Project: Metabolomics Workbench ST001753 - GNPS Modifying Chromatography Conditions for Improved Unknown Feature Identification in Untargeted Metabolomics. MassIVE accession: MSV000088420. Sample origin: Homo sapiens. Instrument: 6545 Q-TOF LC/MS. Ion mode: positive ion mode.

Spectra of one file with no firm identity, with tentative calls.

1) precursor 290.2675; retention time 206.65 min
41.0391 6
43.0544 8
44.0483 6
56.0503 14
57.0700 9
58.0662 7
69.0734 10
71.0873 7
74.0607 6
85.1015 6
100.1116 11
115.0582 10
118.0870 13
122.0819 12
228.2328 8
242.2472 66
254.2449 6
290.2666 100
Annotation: [M+H]+ of C16H35NO3; a weak lead is N,N-bis(2-hydroxyethyl)dodecan-1-amine oxide, CCCCCCCCCCCC[N+]([O-])(CCO)CCO or something close to it. Confidence 0.61.
Possible structures for C16H35NO3 [M+H]+ (probability): N,N-bis(2-hydroxyethyl)dodecan-1-amine oxide, CCCCCCCCCCCC[N+]([O-])(CCO)CCO 61%; other 39%
Assigned peaks: 41.0391 C3H5+; 43.0544 C3H7+; 44.0483 C2H6N+; 56.0503 C3H6N+; 57.0700 C4H9+; 58.0662 C3H8N+; 74.0607 C3H8NO+; 85.1015 C6H13+; 100.1116 C6H14N+; 118.0870 C5H12NO2+; 122.0819 C4H12NO3+; 228.2328 C14H30NO+; 242.2472 C15H32NO+; 290.2666 precursor

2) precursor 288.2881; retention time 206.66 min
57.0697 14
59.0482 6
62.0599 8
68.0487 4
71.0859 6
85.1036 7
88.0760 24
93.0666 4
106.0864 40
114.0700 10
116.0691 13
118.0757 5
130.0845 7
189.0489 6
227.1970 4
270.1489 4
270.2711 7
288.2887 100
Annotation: Tentative composition C17H38NO2+. Confidence 0.86.
Possible structures for C17H34O2 [M+NH4]+ (probability): Methyl hexadecanoate, CCCCCCCCCCCCCCCC(=O)OC 26%; FA 17:0, CCCCCCCCCCCCCCCCC(=O)O 9%; other 65%
Assigned peaks: 57.0697 C4H9+; 59.0482 C3H7O+; 62.0599 C2H8NO+; 68.0487 C4H6N+; 71.0859 C5H11+; 88.0760 C4H10NO+; 106.0864 C4H12NO2+; 288.2887 precursor

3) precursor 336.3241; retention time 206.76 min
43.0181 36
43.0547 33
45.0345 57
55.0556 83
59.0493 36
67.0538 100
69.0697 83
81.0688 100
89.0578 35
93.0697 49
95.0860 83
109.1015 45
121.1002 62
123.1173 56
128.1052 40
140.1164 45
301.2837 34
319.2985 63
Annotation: Tentatively the lipid FA 22:2 amide (C22H41NO, [M+H]+). Confidence 0.58.
Assigned peaks: 43.0181 C2H3O+; 43.0547 C3H7+; 45.0345 C2H5O+; 55.0556 C4H7+; 59.0493 C3H7O+; 67.0538 C5H7+; 69.0697 C5H9+; 81.0688 C6H9+; 93.0697 C7H9+; 95.0860 C7H11+; 109.1015 C8H13+; 121.1002 C9H13+; 123.1173 C9H15+; 128.1052 C7H14NO+; 319.2985 C22H39O+

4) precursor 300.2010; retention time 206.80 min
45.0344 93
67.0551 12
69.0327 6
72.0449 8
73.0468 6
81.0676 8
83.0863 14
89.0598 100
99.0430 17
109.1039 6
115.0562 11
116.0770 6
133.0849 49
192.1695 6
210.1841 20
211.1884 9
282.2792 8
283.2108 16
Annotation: Likely Hexaethylene glycol, OCCOCCOCCOCCOCCOCCO (C12H26O7, [M+NH4]+). Confidence 0.86.
Possible structures for C12H26O7 [M+NH4]+ (probability): Hexaethylene glycol, OCCOCCOCCOCCOCCOCCO 86%; other 14%
Assigned peaks: 45.0344 C2H5O+; 67.0551 C5H7+; 69.0327 C4H5O+; 83.0863 C6H11+; 89.0598 C4H9O2+ (*CCOCCO); 99.0430 C5H7O2+; 133.0849 C6H13O3+ (*CCOCCOCCO)

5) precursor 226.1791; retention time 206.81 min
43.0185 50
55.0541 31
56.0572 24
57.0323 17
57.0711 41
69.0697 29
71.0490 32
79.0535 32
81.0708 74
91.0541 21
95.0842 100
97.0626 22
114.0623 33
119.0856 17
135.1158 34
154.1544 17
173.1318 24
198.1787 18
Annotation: Tentative composition C13H24NO2+. Confidence 0.57.
Assigned peaks: 43.0185 C2H3O+; 55.0541 C4H7+; 57.0323 C3H5O+; 57.0711 C4H9+; 69.0697 C5H9+; 71.0490 C4H7O+; 79.0535 C6H7+; 81.0708 C6H9+; 91.0541 C7H7+; 95.0842 C7H11+; 119.0856 C9H11+; 135.1158 C10H15+; 173.1318 C13H17+

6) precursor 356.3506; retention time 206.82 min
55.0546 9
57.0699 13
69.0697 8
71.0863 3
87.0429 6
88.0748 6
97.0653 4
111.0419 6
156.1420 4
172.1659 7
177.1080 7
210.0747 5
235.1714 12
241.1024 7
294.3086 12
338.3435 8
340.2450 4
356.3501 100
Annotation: Tentative composition C22H46NO2+.

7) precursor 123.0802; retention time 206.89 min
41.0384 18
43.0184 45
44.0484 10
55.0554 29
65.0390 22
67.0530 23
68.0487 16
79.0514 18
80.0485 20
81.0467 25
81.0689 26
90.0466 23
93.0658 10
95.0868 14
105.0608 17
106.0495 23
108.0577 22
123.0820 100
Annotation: Mass differences fit CO to 95.0868, C2H2O to 81.0689. By mass alone: 95.0868 C7H11+, 65.0390 C5H5+, 55.0554 C4H7+, 43.0184 C2H3O+, 41.0384 C3H5+.

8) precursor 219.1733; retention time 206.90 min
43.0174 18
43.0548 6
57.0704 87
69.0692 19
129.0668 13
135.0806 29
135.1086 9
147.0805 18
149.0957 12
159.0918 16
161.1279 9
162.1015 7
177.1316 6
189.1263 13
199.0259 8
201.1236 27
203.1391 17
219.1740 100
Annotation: Likely formula C15H22O ([M+H]+, ion C15H23O+). Confidence 0.76.
Assigned peaks: 43.0174 C2H3O+; 43.0548 C3H7+; 57.0704 C4H9+; 69.0692 C5H9+; 135.0806 C9H11O+; 147.0805 C10H11O+; 149.0957 C10H13O+; 189.1263 C13H17O+; 219.1740 precursor
